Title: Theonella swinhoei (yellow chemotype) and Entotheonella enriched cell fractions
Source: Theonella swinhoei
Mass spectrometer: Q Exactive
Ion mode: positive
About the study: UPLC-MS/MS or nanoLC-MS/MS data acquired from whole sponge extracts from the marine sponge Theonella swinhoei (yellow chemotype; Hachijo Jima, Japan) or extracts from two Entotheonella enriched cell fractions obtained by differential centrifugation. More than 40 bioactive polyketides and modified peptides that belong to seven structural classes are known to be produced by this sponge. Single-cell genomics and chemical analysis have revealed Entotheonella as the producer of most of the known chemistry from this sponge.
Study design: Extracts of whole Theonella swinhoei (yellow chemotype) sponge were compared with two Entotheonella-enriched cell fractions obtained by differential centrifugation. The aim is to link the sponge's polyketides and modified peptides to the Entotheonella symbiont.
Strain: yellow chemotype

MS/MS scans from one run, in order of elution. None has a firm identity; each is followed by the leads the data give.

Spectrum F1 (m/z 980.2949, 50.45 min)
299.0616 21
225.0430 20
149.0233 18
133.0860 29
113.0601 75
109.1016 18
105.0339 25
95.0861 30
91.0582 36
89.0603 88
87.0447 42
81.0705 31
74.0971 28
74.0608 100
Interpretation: Small ions: 89.0603 C4H9O2+, 87.0447 C4H7O2+, 81.0705 C6H9+, 74.0971 C4H12N+, 74.0608 C3H8NO+.

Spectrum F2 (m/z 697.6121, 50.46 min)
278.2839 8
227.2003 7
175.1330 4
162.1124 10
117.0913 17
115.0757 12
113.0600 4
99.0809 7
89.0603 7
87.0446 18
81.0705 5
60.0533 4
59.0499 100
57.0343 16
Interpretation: Small ions: 89.0603 C4H9O2+, 87.0446 C4H7O2+, 59.0499 C3H7O+, 57.0343 C3H5O+.

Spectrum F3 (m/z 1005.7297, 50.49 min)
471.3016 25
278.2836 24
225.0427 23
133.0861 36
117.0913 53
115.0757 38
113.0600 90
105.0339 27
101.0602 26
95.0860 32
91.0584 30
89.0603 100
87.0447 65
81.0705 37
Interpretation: Small ions: 89.0603 C4H9O2+, 87.0447 C4H7O2+, 81.0705 C6H9+.

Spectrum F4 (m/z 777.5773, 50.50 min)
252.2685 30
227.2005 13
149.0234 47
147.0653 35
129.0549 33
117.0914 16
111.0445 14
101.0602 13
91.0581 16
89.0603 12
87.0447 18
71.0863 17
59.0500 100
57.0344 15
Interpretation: Small ions: 89.0603 C4H9O2+, 87.0447 C4H7O2+, 71.0863 C5H11+, 59.0500 C3H7O+, 57.0344 C3H5O+.

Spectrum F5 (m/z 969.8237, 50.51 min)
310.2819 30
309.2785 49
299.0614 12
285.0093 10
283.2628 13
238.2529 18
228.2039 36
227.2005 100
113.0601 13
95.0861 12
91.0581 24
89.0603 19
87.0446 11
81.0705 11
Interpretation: Small ions: 89.0603 C4H9O2+, 87.0446 C4H7O2+, 81.0705 C6H9+.

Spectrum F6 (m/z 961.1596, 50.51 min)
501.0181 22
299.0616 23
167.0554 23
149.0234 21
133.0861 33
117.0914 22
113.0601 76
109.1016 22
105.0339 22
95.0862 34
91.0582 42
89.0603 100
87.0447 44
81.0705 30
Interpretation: Small ions: 89.0603 C4H9O2+, 87.0447 C4H7O2+, 81.0705 C6H9+.

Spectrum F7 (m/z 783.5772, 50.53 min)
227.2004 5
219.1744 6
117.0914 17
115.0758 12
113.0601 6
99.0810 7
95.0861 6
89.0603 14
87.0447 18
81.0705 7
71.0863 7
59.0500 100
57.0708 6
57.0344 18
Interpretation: Small ions: 89.0603 C4H9O2+, 87.0447 C4H7O2+, 81.0705 C6H9+, 71.0863 C5H11+, 59.0500 C3H7O+, 57.0708 C4H9+, 57.0344 C3H5O+.

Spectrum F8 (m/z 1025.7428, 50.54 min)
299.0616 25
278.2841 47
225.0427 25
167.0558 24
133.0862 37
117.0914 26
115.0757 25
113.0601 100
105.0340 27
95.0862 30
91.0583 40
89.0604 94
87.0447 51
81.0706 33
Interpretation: Small ions: 89.0604 C4H9O2+, 87.0447 C4H7O2+, 81.0706 C6H9+.

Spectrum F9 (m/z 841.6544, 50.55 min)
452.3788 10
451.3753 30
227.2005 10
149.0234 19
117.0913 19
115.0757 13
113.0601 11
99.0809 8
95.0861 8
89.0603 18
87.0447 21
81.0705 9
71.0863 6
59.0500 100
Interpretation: Small ions: 89.0603 C4H9O2+, 87.0447 C4H7O2+, 81.0705 C6H9+, 71.0863 C5H11+, 59.0500 C3H7O+.

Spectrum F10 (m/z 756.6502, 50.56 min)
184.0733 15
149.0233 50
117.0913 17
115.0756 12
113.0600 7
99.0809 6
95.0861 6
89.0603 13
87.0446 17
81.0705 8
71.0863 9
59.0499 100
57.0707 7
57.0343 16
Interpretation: Small ions: 89.0603 C4H9O2+, 87.0446 C4H7O2+, 81.0705 C6H9+, 71.0863 C5H11+, 59.0499 C3H7O+, 57.0707 C4H9+, 57.0343 C3H5O+.

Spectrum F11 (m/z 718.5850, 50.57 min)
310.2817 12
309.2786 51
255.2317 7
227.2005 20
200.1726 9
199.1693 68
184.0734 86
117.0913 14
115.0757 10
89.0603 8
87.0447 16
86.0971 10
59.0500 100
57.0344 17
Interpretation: Small ions: 89.0603 C4H9O2+, 87.0447 C4H7O2+, 86.0971 C5H12N+, 59.0500 C3H7O+, 57.0344 C3H5O+.

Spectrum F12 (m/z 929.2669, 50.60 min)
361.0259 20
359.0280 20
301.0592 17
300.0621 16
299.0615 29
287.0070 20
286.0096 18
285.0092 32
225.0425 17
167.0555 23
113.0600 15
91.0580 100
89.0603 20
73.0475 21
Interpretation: Small ions: 89.0603 C4H9O2+.

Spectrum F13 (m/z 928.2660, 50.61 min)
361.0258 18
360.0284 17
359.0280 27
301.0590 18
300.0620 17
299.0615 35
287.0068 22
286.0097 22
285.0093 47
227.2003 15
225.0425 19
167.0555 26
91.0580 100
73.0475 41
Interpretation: Reads as siloxane background ion.

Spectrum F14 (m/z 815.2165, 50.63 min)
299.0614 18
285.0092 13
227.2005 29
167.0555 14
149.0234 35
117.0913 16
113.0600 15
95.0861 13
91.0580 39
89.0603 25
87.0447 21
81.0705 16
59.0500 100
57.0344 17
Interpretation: Small ions: 89.0603 C4H9O2+, 87.0447 C4H7O2+, 81.0705 C6H9+, 59.0500 C3H7O+, 57.0344 C3H5O+.

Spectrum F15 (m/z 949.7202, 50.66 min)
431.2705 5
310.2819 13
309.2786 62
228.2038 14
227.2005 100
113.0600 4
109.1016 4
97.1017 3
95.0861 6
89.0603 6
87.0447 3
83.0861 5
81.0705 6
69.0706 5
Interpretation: Small ions: 89.0603 C4H9O2+, 81.0705 C6H9+.
